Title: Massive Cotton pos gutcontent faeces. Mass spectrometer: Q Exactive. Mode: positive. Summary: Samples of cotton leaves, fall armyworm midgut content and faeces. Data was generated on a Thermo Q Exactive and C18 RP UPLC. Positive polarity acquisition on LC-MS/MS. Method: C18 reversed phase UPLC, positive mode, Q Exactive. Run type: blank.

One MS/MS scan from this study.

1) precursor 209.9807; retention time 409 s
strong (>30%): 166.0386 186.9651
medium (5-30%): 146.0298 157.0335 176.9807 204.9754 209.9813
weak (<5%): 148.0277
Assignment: Reads as inorganic or metal-containing ion. This scan alone may not settle the call. (p = 0.78)
